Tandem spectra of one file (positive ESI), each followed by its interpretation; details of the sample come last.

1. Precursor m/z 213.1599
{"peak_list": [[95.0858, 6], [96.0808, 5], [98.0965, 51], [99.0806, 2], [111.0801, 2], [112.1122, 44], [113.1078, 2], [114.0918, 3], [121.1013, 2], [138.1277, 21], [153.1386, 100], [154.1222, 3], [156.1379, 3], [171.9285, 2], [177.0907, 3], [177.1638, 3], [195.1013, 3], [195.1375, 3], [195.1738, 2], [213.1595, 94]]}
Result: C11H21N2O2+; most likely C11H20N2O2 as [M+H]+. No structure assigned. (p = 0.89). tR 56 s.
Peak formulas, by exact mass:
- 95.0858 C7H11+
- 96.0808 C6H10N+
- 98.0965 C6H12N+
- 112.1122 C7H14N+
- 138.1277 C9H16N+
- 153.1386 C9H17N2+
- 213.1595 C11H21N2O2+ (precursor)

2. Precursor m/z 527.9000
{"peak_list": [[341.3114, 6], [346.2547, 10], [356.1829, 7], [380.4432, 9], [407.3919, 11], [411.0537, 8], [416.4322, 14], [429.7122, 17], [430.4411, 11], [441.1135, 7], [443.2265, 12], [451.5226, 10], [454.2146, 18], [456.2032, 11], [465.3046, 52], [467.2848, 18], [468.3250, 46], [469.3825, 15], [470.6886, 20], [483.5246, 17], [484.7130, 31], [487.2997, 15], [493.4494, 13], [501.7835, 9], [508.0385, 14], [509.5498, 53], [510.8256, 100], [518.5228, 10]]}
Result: Reads as inorganic or metal-containing ion. A better scan would help confirm this. (p = 0.78). tR 62 s.

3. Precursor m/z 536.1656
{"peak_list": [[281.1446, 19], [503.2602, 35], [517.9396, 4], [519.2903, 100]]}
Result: Reads as siloxane background ion. A better scan would help confirm this. (p = 0.93). tR 66 s.

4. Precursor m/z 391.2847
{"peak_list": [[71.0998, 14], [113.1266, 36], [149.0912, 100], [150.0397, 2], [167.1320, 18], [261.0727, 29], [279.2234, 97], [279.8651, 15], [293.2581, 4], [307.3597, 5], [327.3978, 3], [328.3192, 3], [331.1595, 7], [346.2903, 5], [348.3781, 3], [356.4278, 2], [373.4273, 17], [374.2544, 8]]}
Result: Tentative composition C24H39O4+. A better scan would help confirm this. Much of the strong signal is not assigned to this ion. tR 67 s.

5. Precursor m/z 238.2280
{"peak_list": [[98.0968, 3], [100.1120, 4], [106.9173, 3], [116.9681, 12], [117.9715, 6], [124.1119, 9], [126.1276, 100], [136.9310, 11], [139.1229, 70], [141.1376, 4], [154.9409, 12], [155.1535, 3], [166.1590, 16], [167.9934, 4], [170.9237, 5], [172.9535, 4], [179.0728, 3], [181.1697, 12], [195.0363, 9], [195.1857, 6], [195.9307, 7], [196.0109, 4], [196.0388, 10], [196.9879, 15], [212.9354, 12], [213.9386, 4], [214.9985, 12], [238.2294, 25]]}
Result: Fragments with one fitting formula: 166.1590 C11H20N+, 139.1229 C8H15N2+, 126.1276 C8H16N+, 124.1119 C8H14N+. Formula candidates: C14H28N3+, score 0.10. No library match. tR 70 s.

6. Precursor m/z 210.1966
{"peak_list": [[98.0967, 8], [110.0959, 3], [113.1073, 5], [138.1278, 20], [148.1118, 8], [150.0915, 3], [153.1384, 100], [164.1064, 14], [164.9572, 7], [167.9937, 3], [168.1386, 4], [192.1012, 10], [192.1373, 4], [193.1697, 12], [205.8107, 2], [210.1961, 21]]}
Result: C12H24N3+; most likely C12H23N3 as [M+H]+. No structure assigned. (p = 0.83). tR 72 s.
Peak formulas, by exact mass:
- 98.0967 C6H12N+
- 113.1073 C6H13N2+
- 138.1278 C9H16N+
- 153.1384 C9H17N2+
- 193.1697 C12H21N2+
- 210.1961 C12H24N3+ (precursor)

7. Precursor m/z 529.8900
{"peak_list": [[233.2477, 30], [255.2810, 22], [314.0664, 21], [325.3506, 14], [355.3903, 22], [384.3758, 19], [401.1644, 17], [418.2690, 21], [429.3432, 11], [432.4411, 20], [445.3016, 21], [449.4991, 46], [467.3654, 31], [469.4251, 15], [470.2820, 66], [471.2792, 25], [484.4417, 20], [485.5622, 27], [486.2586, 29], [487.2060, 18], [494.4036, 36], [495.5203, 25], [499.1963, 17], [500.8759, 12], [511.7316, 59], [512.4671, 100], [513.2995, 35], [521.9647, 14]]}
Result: Reads as inorganic or metal-containing ion. A better scan would help confirm this. (p = 0.78). tR 75 s.

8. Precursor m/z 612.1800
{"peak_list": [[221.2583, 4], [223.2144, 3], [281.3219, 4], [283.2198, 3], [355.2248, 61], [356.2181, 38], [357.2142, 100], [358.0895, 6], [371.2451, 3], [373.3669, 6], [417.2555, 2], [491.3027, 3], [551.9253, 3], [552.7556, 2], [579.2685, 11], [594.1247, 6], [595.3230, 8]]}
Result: Reads as siloxane background ion. A better scan would help confirm this. (p = 0.76). tR 78 s.

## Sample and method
Organism or sample type: Homo sapiens
Instrument: LTQ Orbitrap Velos
Run details: material: primary human airway epithelial cells; treatment: mock infection; time: 24 h; method: lipidomics LC-MS/MS positive mode, HSS T3 column, LTQ Orbitrap Velos
Title: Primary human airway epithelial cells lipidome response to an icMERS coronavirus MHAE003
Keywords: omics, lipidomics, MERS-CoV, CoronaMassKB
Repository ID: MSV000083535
